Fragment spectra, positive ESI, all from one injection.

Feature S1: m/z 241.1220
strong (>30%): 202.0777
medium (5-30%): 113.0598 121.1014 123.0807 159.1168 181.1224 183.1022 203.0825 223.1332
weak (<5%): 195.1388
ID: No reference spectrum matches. Tentative formulas, best first: C16H17O2+ 0.79. Assuming C16H17O2+: main product ions: 159.1168 C12H15+, 123.0807 C8H11O+, 121.1014 C9H13+, 113.0598 C6H9O2+. Retention 442 s.

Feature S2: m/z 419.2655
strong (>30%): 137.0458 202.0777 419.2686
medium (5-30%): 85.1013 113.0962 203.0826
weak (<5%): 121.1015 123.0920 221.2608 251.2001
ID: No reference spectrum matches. Tentative formulas, best first: C22H35N4O4+ 0.64. If right, neutral C22H34N4O4, [M+H]+. Assuming C22H35N4O4+: assigned ions: 137.0458 C5H5N4O+, 113.0962 C7H13O+, 85.1013 C6H13+. Retention 523 s.

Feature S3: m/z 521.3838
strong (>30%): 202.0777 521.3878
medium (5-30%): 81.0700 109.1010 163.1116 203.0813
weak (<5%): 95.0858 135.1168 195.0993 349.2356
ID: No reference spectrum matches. Formula: undetermined. Small ions: 163.1116 C11H15O+, 109.1010 C8H13+, 81.0700 C6H9+. Retention 605 s.

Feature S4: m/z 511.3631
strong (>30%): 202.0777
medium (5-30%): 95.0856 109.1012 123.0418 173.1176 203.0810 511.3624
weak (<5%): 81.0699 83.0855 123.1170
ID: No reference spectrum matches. Formula: undetermined. Small ions: 173.1176 C9H17O3+, 109.1012 C8H13+, 95.0856 C7H11+. Retention 610 s.

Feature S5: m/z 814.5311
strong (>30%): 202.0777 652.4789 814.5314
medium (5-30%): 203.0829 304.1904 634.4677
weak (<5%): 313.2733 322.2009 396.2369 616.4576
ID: Ion formula probably C43H76NO13+. Confidence 0.54. Retention 573 s.
Annotated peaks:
- 304.1904 = C18H26NO3+
- 313.2733 = C19H37O3+
- 322.2009 = C18H28NO4+
- 396.2369 = C21H34NO6+
- 616.4576 = C37H62NO6+
- 634.4677 = C37H64NO7+
- 652.4789 = C37H66NO8+
- 814.5314 = C43H76NO13+ precursor

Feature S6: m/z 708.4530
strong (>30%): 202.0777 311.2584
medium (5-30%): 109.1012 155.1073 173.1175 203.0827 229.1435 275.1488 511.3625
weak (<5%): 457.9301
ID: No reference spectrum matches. Formula: undetermined. Small ions: 173.1175 C9H17O3+, 109.1012 C8H13+. Retention 609 s.

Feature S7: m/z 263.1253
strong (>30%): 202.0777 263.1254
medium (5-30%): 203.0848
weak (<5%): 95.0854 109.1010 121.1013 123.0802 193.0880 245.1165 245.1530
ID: Ion formula probably C13H20NaO4+. This ion alone may not settle the call. Retention 477 s.

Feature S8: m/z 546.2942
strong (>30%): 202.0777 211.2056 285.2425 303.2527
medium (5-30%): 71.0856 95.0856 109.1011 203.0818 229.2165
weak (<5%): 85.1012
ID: A weak lead: SQMG 14:0, C23H44O11S, [M+NH4]+. This ion alone may not settle the call. Confidence 0.68. Retention 571 s.
Annotated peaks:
- 71.0856 = C5H11+
- 85.1012 = C6H13+
- 95.0856 = C7H11+
- 109.1011 = C8H13+
- 211.2056 = C14H27O+
- 229.2165 = C14H29O2+
- 285.2425 = C17H33O3+
- 303.2527 = C17H35O4+

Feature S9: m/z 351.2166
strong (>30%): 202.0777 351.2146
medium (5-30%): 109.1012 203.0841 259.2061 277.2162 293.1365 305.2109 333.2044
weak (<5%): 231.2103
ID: The ion is C20H31O5+. Retention 448 s.

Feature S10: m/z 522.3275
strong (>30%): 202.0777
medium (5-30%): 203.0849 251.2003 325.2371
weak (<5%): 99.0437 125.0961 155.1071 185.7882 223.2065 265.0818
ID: Ion formula probably C25H48NO10+. This spectrum alone may not be enough to confirm it. Confidence 0.65. Retention 502 s.
Annotated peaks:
- 155.1071 = C9H15O2+
- 251.2003 = C16H27O2+
- 325.2371 = C19H33O4+

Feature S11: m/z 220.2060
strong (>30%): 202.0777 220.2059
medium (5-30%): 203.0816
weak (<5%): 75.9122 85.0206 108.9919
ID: Ion formula probably C15H26N+. Retention 488 s.

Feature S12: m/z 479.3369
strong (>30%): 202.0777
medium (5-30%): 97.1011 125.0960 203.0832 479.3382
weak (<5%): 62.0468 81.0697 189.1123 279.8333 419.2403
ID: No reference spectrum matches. Tentative formulas, best first: C28H47O6+ 0.56. Assuming C28H47O6+: assigned ions: 125.0960 C8H13O+, 97.1011 C7H13+, 81.0697 C6H9+. Retention 509 s.

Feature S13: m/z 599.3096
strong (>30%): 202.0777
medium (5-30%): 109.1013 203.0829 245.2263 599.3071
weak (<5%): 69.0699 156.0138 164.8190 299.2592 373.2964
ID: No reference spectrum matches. Tentative formulas, best first: C31H48KN2O7+ 0.10. Small ions: 109.1013 C8H13+. Retention 476 s.

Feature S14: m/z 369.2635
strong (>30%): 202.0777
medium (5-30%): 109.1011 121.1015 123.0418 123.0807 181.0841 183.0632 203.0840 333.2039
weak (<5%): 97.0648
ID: Ion formula probably C21H37O5+. Retention 529 s.

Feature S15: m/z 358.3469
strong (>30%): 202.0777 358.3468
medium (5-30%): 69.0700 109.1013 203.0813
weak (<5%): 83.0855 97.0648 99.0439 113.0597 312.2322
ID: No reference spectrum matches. Formula: undetermined. Small ions: 109.1013 C8H13+, 99.0439 C5H7O2+, 83.0855 C6H11+, 69.0700 C5H9+. Retention 606 s.

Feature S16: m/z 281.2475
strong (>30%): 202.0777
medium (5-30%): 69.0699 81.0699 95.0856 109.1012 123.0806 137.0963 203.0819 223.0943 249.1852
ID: Ion formula probably C18H33O2+. Retention 613 s.

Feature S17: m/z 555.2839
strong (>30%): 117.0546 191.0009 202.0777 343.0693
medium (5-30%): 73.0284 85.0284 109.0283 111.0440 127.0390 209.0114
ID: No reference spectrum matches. Tentative formulas, best first: C25H47O11S+ 0.84. If right, neutral C25H46O11S, [M+H]+. Assuming C25H47O11S+: main product ions: 343.0693 C11H19O10S+, 209.0114 C6H9O6S+, 191.0009 C6H7O5S+, 127.0390 C6H7O3+, 117.0546 C5H9O3+, 111.0440 C6H7O2+, 109.0283 C6H5O2+, 85.0284 C4H5O2+, 73.0284 C3H5O2+. Retention 576 s.

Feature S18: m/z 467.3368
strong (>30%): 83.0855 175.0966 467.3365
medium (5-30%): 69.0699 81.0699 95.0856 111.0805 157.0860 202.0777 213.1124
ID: Ion formula probably C27H47O6+. Confidence 0.65. Retention 615 s.
Annotated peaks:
- 69.0699 = C5H9+
- 81.0699 = C6H9+
- 83.0855 = C6H11+
- 95.0856 = C7H11+
- 111.0805 = C7H11O+
- 157.0860 = C8H13O3+
- 175.0966 = C8H15O4+
- 213.1124 = C11H17O4+
- 467.3365 = C27H47O6+ precursor

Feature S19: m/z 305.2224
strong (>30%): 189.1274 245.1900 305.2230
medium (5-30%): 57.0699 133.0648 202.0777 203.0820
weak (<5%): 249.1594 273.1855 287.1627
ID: Ion C18H29N2O2+, likely [M+H]+ of C18H28N2O2; structure open. Confidence 0.73. Retention 509 s.
Annotated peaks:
- 57.0699 = C4H9+
- 133.0648 = C9H9O+
- 189.1274 = C13H17O+
- 245.1900 = C17H25O+ loss of CH4N2O
- 305.2230 = C18H29N2O2+ precursor

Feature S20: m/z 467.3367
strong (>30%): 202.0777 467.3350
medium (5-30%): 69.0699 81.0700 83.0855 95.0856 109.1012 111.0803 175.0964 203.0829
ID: Ion formula probably C27H47O6+. Retention 582 s.

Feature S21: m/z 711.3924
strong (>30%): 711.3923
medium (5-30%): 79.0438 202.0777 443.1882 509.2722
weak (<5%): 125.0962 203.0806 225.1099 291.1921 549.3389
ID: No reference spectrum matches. Formula: undetermined. Small ions: 125.0962 C8H13O+. Retention 590 s.

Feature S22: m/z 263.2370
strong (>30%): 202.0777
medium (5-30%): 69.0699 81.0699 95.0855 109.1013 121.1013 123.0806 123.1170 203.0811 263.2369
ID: Ion C18H31O+, likely [M+H]+ of C18H30O; structure open. Retention 578 s.

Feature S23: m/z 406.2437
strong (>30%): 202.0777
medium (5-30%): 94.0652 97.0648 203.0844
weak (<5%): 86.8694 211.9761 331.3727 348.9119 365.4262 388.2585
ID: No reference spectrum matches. Formula: undetermined. Small ions: 97.0648 C6H9O+, 94.0652 C6H8N+. Retention 535 s.

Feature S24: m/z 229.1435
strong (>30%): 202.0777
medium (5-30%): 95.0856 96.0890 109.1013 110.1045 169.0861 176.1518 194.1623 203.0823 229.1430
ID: The ion is C12H21O4+. A better scan would help confirm this. Some main peaks are unassigned, so the spectrum may be mixed. Retention 496 s.

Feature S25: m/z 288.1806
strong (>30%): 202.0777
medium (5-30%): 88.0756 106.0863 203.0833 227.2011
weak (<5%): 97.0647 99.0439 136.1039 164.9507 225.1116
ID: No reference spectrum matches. Formula: undetermined. Small ions: 106.0863 C4H12NO2+, 88.0756 C4H10NO+. Retention 515 s.

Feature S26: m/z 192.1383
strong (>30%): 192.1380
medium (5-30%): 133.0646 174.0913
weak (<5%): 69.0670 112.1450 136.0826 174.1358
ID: The ion is C12H18NO+. A better scan would help confirm this. Retention 559 s.

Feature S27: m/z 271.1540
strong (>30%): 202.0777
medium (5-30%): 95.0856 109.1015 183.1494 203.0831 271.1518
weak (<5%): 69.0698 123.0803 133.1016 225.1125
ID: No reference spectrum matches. Formula: undetermined. Small ions: 109.1015 C8H13+, 95.0856 C7H11+. Retention 515 s.

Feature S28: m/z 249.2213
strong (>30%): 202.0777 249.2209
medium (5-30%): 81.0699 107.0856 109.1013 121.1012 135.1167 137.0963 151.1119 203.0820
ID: Ion C17H29O+, likely [M+H]+ of C17H28O; structure open. Retention 607 s.

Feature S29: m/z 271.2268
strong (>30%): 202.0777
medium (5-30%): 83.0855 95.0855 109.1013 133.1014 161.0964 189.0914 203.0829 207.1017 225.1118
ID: Ion formula probably C16H31O3+. This spectrum alone may not be enough to confirm it. Some main peaks are unassigned, so the spectrum may be mixed. Retention 514 s.

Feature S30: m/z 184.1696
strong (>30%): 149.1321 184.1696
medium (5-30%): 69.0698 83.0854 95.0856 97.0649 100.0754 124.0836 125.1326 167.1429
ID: Ion formula probably C11H22NO+. Confidence 0.89. Retention 512 s.
Annotated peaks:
- 69.0698 = C5H9+
- 83.0854 = C6H11+
- 95.0856 = C7H11+ loss of C4H11NO
- 97.0649 = C6H9O+ loss of C5H13N
- 100.0754 = C5H10NO+ loss of C6H12
- 125.1326 = C9H17+ loss of C2H5NO
- 149.1321 = C11H17+ loss of H2O + NH3
- 167.1429 = C11H19O+ loss of NH3
- 184.1696 = C11H22NO+ precursor
Structure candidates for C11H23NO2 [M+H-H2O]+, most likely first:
- 3-hydroxyundecanamide, CCCCCCCCC(O)CC(N)=O, p=0.30
- 11-aminoundecanoicacid, NCCCCCCCCCCC(=O)O, p=0.08
- not listed, p=0.62

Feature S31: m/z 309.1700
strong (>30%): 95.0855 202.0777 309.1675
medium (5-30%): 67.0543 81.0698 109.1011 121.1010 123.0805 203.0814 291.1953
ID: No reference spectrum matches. Tentative formulas, best first: C17H25O5+ 0.76. If right, neutral C17H24O5, [M+H]+. Assuming C17H25O5+: fragment formulas: 123.0805 C8H11O+, 121.1010 C9H13+, 109.1011 C8H13+, 95.0855 C7H11+, 81.0698 C6H9+, 67.0543 C5H7+. Retention 537 s.

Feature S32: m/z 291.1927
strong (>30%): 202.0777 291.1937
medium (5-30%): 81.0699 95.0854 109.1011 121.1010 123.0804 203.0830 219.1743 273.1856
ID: The ion is C16H28NaO3+. This ion alone may not settle the call. Retention 577 s.

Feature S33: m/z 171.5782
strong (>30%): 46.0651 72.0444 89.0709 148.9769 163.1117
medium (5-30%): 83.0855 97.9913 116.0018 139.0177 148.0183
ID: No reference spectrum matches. Formula: undetermined. Retention 442 s.

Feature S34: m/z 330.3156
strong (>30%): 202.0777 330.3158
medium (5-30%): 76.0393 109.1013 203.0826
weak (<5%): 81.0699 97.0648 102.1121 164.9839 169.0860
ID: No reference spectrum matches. Formula: undetermined. Small ions: 109.1013 C8H13+, 76.0393 C2H6NO2+. Retention 606 s.

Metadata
Listed for the study as a whole: Synechococcus, environmental samples
Mass spectrometer: Orbitrap Exploris 480
Run details: material: algal extract only; method: Pos mode, MS2, Orbitrap Exploris 480, C18
Project: DOM Interlab Ring Trial LCMS - Lab 26
Accession: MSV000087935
